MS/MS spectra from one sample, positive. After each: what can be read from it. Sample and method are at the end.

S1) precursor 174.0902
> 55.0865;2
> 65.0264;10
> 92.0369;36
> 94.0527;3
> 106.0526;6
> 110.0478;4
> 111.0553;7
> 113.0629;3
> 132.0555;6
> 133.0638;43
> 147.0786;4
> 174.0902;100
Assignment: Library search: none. No formula scored well. Fragments with one fitting formula: 132.0555 C7H6N3+. Retention 9.0 min.

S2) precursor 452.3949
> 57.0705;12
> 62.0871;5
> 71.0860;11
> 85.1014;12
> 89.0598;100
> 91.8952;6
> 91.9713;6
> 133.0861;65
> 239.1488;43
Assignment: [M+NH4]+ of C24H50O6; probably CCCCCCCCCCCCCCOCCOCCOCCOCCOCCO or a near isomer. Likely class: Organooxygen compounds. Confidence 0.73. Retention 6.4 min.
Annotated peaks: 239.1488 C10H23O6+; 85.1014 C6H13+; 71.0860 C5H11+; 57.0705 C4H9+
Structure candidates for C24H50O6 [M+NH4]+, most likely first: CCCCCCCCCCCCCCOCCOCCOCCOCCOCCO: 73%; other: 27%

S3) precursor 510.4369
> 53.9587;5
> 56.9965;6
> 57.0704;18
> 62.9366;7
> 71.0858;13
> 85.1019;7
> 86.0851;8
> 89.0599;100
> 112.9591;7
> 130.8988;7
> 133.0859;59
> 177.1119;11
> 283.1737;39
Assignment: Tentatively CCCCCCCCCCCCCCCOCCOCCOCCOCCOCCOCCO or a related isomer (C27H56O7, [M+NH4]+). Confidence 0.64. Retention 6.7 min.
Annotated peaks: 85.1019 C6H13+; 71.0858 C5H11+; 57.0704 C4H9+; 56.9965 C2HO2+
Structure candidates for C27H56O7 [M+NH4]+, most likely first: CCCCCCCCCCCCCCCOCCOCCOCCOCCOCCOCCO: 64%; other: 36%

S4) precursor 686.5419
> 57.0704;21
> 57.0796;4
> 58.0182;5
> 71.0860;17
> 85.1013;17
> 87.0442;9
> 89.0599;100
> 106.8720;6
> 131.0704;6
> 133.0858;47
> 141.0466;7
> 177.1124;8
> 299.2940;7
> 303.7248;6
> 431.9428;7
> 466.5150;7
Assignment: Tentatively CCCCCCCCCCCCCCCOCCOCCOCCOCCOCCOCCOCCOCCOCCOCCO or a related isomer (C35H72O11, [M+NH4]+). Confidence 0.52. Retention 6.7 min.
Annotated peaks: 299.2940 C19H39O2+; 177.1124 C8H17O4+; 133.0858 C6H13O3+; 131.0704 C6H11O3+; 89.0599 C4H9O2+; 87.0442 C4H7O2+; 85.1013 C6H13+; 71.0860 C5H11+; 57.0704 C4H9+
Structure candidates for C35H72O11 [M+NH4]+, most likely first: CCCCCCCCCCCCCCCOCCOCCOCCOCCOCCOCCOCCOCCOCCOCCO: 40%; other: 60%

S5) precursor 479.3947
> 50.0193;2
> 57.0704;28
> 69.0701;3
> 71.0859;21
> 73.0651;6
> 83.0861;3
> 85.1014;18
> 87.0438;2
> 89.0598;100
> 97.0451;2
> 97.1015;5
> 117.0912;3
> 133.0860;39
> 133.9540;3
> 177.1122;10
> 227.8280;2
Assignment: Tentatively 3,6,9,12,15,18-Hexaoxadotriacontan-1-ol, CCCCCCCCCCCCCCOCCOCCOCCOCCOCCOCCO or a related isomer (C26H54O7, [M+H]+). Likely class: Organooxygen compounds. Confidence 0.67. Retention 6.5 min.
Annotated peaks: 97.1015 C7H13+; 85.1014 C6H13+; 73.0651 C4H9O+; 71.0859 C5H11+; 57.0704 C4H9+
Structure candidates for C26H54O7 [M+H]+, most likely first: 3,6,9,12,15,18-Hexaoxadotriacontan-1-ol, CCCCCCCCCCCCCCOCCOCCOCCOCCOCCOCCO: 67%; other: 33%

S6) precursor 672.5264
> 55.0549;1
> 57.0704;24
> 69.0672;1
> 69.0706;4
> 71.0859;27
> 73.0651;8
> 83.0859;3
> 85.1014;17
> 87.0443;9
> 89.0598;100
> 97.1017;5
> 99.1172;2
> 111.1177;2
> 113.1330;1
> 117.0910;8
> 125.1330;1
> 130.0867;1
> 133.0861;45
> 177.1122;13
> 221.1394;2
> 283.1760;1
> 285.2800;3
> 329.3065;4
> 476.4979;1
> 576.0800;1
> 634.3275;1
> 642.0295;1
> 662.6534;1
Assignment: Tentatively CCCCCCCCCCCCCCOCCOCCOCCOCCOCCOCCOCCOCCOCCOCCO or a related isomer (C34H70O11, [M+NH4]+). Confidence 0.60. Retention 6.4 min.
Annotated peaks: 177.1122 C8H17O4+; 133.0861 C6H13O3+; 117.0910 C6H13O2+; 97.1017 C7H13+; 89.0598 C4H9O2+; 87.0443 C4H7O2+; 85.1014 C6H13+; 73.0651 C4H9O+; 71.0859 C5H11+; 69.0706 C5H9+; 57.0704 C4H9+
Structure candidates for C34H70O11 [M+NH4]+, most likely first: CCCCCCCCCCCCCCOCCOCCOCCOCCOCCOCCOCCOCCOCCOCCO: 60%; other: 40%

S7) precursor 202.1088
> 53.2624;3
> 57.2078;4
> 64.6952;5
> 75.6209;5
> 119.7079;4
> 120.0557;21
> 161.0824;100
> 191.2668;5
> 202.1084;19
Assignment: The ion is C10H12N5+. Confidence 0.99. Retention 9.3 min.
Annotated peaks: 202.1084 precursor; 161.0824 C8H9N4+; 120.0557 C6H6N3+

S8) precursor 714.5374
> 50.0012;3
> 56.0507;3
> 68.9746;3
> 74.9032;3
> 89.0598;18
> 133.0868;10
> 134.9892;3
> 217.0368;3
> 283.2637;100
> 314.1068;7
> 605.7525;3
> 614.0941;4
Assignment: [M+NH4]+ of C36H72O12; probably CCCCCCCCCCCCCCCC(=O)OCCOCCOCCOCCOCCOCCOCCOCCOCCOCCO or a near isomer. Confidence 0.71. Retention 6.7 min.
Annotated peaks: 283.2637 C18H35O2+; 133.0868 C6H13O3+; 89.0598 C4H9O2+
Structure candidates for C36H72O12 [M+NH4]+, most likely first: CCCCCCCCCCCCCCCC(=O)OCCOCCOCCOCCOCCOCCOCCOCCOCCOCCO: 71%; other: 29%

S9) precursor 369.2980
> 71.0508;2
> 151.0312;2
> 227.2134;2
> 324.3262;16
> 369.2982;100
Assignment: The ion is C20H42NaO4+. This ion alone may not settle the call. Retention 6.6 min.

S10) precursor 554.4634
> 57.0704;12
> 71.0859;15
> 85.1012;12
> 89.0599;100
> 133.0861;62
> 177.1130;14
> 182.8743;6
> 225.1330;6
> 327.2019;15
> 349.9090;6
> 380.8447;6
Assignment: Tentatively CCCCCCCCCCCCCCCOCCOCCOCCOCCOCCOCCOCCO or a related isomer (C29H60O8, [M+NH4]+). Confidence 0.62. Retention 6.7 min.
Annotated peaks: 327.2019 C14H31O8+; 225.1330 C9H21O6+; 85.1012 C6H13+; 71.0859 C5H11+; 57.0704 C4H9+
Structure candidates for C29H60O8 [M+NH4]+, most likely first: CCCCCCCCCCCCCCCOCCOCCOCCOCCOCCOCCOCCO: 62%; other: 38%

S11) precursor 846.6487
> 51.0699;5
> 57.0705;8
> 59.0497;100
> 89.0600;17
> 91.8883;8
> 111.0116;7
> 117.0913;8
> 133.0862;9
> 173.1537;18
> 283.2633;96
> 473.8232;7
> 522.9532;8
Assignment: Ion formula probably C43H92NO14+. A better scan would help confirm this. Confidence 0.61. Retention 6.6 min.
Annotated peaks: 283.2633 C18H35O2+; 173.1537 C10H21O2+; 133.0862 C6H13O3+; 117.0913 C6H13O2+; 89.0600 C4H9O2+; 59.0497 C3H7O+; 57.0705 C4H9+

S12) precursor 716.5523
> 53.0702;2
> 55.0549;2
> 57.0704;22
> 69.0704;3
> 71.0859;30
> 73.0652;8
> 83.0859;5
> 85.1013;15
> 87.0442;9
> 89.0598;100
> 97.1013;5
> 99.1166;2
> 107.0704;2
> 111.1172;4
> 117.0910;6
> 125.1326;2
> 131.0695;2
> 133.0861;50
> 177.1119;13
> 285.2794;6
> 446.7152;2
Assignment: Tentatively CCCCCCCCCCCCCCOCCOCCOCCOCCOCCOCCOCCOCCOCCOCCOCCO or a related isomer (C36H74O12, [M+NH4]+). Confidence 0.57. Retention 6.4 min.
Annotated peaks: 285.2794 C18H37O2+; 177.1119 C8H17O4+; 133.0861 C6H13O3+; 117.0910 C6H13O2+; 97.1013 C7H13+; 89.0598 C4H9O2+; 87.0442 C4H7O2+; 85.1013 C6H13+; 83.0859 C6H11+; 73.0652 C4H9O+; 71.0859 C5H11+; 57.0704 C4H9+
Structure candidates for C36H74O12 [M+NH4]+, most likely first: CCCCCCCCCCCCCCOCCOCCOCCOCCOCCOCCOCCOCCOCCOCCOCCO: 57%; other: 43%

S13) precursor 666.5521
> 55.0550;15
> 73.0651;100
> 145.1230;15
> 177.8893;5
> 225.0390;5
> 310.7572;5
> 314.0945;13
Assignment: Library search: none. Ranked ion formulas (unconfirmed): C36H76NO9+ (56% of fragment height). Fragments with one fitting formula: 73.0651 C4H9O+. Retention 6.9 min.

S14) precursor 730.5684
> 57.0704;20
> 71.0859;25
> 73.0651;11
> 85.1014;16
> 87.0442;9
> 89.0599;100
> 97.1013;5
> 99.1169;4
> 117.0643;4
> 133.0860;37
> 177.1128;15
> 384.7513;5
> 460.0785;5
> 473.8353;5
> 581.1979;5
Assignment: Tentatively CCCCCCCCCCCCCCCOCCOCCOCCOCCOCCOCCOCCOCCOCCOCCOCCO or a related isomer (C37H76O12, [M+NH4]+). Confidence 0.53. Retention 6.7 min.
Annotated peaks: 177.1128 C8H17O4+; 133.0860 C6H13O3+; 99.1169 C7H15+; 97.1013 C7H13+; 89.0599 C4H9O2+; 87.0442 C4H7O2+; 85.1014 C6H13+; 73.0651 C4H9O+; 71.0859 C5H11+; 57.0704 C4H9+
Structure candidates for C37H76O12 [M+NH4]+, most likely first: CCCCCCCCCCCCCCCOCCOCCOCCOCCOCCOCCOCCOCCOCCOCCOCCO: 53%; other: 47%

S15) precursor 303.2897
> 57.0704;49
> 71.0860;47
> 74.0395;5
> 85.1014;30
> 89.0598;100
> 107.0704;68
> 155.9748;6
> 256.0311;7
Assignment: Tentatively 2-(2-tetradecoxyethoxy)ethanol, CCCCCCCCCCCCCCOCCOCCO or a related isomer (C18H38O3, [M+H]+). Likely class: Organooxygen compounds. Confidence 0.51. Retention 6.6 min.
Annotated peaks: 107.0704 C4H11O3+; 85.1014 C6H13+; 71.0860 C5H11+; 57.0704 C4H9+
Structure candidates for C18H38O3 [M+H]+, most likely first: 2-(2-tetradecoxyethoxy)ethanol, CCCCCCCCCCCCCCOCCOCCO: 38%; other: 62%

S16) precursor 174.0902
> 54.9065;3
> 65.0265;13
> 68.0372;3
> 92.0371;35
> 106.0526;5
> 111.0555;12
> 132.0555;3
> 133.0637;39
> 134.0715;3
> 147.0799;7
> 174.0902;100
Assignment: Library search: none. No formula scored well. Losses from the precursor: HCN to 147.0799. Fragments with one fitting formula: 134.0715 C7H8N3+, 132.0555 C7H6N3+. Retention 8.2 min.

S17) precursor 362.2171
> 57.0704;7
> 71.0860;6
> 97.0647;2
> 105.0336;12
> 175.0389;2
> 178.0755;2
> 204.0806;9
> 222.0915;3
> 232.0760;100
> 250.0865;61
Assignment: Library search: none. No formula scored well. Fragments with one fitting formula: 71.0860 C5H11+, 57.0704 C4H9+. Retention 6.5 min.

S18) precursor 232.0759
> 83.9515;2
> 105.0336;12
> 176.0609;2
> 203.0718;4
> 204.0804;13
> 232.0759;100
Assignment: Likely 2-Cyano-3,3-diphenylacrylic acid, N#CC(C(=O)O)=C(c1ccccc1)c1ccccc1 (C16H11NO2, [M+H-H2O]+). Confidence 0.78. Retention 6.5 min.
Annotated peaks: 232.0759 precursor; 204.0804 C15H10N+; 105.0336 C7H5O+
Structure candidates for C16H11NO2 [M+H-H2O]+, most likely first: 2-Cyano-3,3-diphenylacrylic acid, N#CC(C(=O)O)=C(c1ccccc1)c1ccccc1: 78%; other: 22%

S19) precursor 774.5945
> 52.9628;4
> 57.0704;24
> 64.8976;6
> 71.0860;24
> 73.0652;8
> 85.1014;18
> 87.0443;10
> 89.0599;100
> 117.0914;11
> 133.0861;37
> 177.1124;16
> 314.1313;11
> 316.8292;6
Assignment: Likely formula C39H80O13 ([M+NH4]+, ion C39H84NO13+). Confidence 0.77. Retention 6.6 min.
Annotated peaks: 177.1124 C8H17O4+; 133.0861 C6H13O3+; 117.0914 C6H13O2+; 89.0599 C4H9O2+; 87.0443 C4H7O2+; 85.1014 C6H13+; 73.0652 C4H9O+; 71.0860 C5H11+; 57.0704 C4H9+
Structure candidates for C39H80O13 [M+NH4]+, most likely first: CCCCCCCCCCCCCCCOCCOCCOCCOCCOCCOCCOCCOCCOCCOCCOCCOCCO: 8%; CCCCCCCCCCCCCOCC(C)OCC(C)OCCOCCOCCOCCOCCOCCOCCOCCOCCOCCO (in silico): 3%; CCCCCCCCCCCCOCC(C)OCC(C)OCC(C)OCCOCCOCCOCCOCCOCCOCCOCCOCCO (in silico): 3%; other: 86%

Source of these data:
Organism or sample type: Homo sapiens
Instrument: Q Exactive
Material: skin swab
Dataset: Pharm vs Control Skin study
Repository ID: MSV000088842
